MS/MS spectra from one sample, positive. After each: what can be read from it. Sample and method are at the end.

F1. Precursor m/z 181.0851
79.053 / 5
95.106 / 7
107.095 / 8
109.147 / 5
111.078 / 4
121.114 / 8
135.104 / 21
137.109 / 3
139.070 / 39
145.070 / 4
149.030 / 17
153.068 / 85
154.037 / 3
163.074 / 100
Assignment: Losses from the precursor: H2O to 163.074. Tentative composition C10H13O3+. A better scan would help confirm this. Much of the strong signal is not assigned to this ion. RT = 11.3 min

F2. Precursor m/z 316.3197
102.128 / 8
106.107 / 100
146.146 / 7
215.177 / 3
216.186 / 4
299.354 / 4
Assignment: Tentative composition C19H42NO2+. A better scan would help confirm this. Much of the strong signal is not assigned to this ion. RT = 11.3 min

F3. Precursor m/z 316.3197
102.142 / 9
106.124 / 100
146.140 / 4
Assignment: Tentative composition C19H42NO2+. A better scan would help confirm this. Much of the strong signal is not assigned to this ion. RT = 11.3 min

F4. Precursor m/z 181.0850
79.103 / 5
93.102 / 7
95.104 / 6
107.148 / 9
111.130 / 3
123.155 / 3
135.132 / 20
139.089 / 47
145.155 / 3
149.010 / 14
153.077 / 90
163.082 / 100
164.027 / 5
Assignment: Tentative composition C10H13O3+. A better scan would help confirm this. Much of the strong signal is not assigned to this ion. RT = 11.3 min

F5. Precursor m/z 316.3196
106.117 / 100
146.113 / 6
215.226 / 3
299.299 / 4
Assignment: Tentative composition C19H42NO2+. A better scan would help confirm this. Much of the strong signal is not assigned to this ion. RT = 11.3 min

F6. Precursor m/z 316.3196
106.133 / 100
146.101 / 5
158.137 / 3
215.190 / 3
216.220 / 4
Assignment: Tentative composition C19H42NO2+. A better scan would help confirm this. Much of the strong signal is not assigned to this ion. RT = 11.3 min

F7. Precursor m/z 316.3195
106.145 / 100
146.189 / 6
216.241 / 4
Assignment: Tentative composition C19H42NO2+. A better scan would help confirm this. Much of the strong signal is not assigned to this ion. RT = 11.3 min

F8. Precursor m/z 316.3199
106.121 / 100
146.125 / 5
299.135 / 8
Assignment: Tentative composition C19H42NO2+. A better scan would help confirm this. Much of the strong signal is not assigned to this ion. RT = 11.3 min

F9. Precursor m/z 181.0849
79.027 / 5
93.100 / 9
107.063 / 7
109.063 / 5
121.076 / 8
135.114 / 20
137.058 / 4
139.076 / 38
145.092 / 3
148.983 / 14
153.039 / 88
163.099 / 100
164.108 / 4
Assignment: Losses from the precursor: C2H2O to 139.076. Tentative composition C10H13O3+. A better scan would help confirm this. Much of the strong signal is not assigned to this ion. RT = 11.2 min

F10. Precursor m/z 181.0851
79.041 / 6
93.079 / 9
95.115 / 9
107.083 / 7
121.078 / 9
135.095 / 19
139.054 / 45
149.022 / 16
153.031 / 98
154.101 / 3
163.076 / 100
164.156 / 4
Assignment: Tentative composition C10H13O3+. A better scan would help confirm this. Much of the strong signal is not assigned to this ion. RT = 11.3 min

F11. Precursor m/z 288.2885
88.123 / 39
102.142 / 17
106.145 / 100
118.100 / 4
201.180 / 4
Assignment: Tentative composition C17H38NO2+. A better scan would help confirm this. Much of the strong signal is not assigned to this ion. RT = 11.2 min

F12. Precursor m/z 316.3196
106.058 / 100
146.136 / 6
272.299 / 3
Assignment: Tentative composition C19H42NO2+. A better scan would help confirm this. Much of the strong signal is not assigned to this ion. RT = 11.3 min

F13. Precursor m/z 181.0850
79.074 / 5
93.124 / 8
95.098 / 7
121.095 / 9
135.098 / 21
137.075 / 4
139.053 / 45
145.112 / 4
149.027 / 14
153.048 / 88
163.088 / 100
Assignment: Tentative composition C10H13O3+. A better scan would help confirm this. Much of the strong signal is not assigned to this ion. RT = 11.3 min

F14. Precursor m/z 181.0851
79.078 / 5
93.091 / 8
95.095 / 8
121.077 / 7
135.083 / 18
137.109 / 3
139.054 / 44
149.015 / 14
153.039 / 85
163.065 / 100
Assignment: Tentative composition C10H13O3+. A better scan would help confirm this. Much of the strong signal is not assigned to this ion. RT = 11.3 min

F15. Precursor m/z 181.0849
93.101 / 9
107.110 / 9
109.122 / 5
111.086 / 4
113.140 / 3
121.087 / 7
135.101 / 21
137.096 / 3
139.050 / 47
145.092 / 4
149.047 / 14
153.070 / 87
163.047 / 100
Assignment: Tentative composition C10H13O3+. A better scan would help confirm this. Much of the strong signal is not assigned to this ion. RT = 11.2 min

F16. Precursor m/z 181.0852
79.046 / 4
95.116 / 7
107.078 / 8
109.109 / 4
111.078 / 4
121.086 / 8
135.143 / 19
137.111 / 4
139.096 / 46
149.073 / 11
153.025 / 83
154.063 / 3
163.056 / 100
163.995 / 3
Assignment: Tentative composition C10H13O3+. A better scan would help confirm this. Much of the strong signal is not assigned to this ion. RT = 11.3 min

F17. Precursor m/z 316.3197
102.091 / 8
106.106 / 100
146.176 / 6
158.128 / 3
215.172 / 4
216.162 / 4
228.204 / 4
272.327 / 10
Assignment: Tentative composition C19H42NO2+. A better scan would help confirm this. Much of the strong signal is not assigned to this ion. RT = 11.3 min

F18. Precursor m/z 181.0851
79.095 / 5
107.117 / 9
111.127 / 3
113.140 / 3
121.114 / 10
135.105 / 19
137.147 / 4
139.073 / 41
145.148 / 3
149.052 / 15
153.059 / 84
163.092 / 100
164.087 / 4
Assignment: Tentative composition C10H13O3+. A better scan would help confirm this. Much of the strong signal is not assigned to this ion. RT = 11.4 min

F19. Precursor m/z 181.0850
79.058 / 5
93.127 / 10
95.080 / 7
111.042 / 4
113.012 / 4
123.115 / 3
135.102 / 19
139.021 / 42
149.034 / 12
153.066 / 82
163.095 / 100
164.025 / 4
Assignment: Tentative composition C10H13O3+. A better scan would help confirm this. Much of the strong signal is not assigned to this ion. RT = 11.3 min

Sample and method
Species: Homo sapiens
Mass spectrometer: LTQ Orbitrap Velos (Thermo Scientific)
Sample metadata: material: maternal plasma
Data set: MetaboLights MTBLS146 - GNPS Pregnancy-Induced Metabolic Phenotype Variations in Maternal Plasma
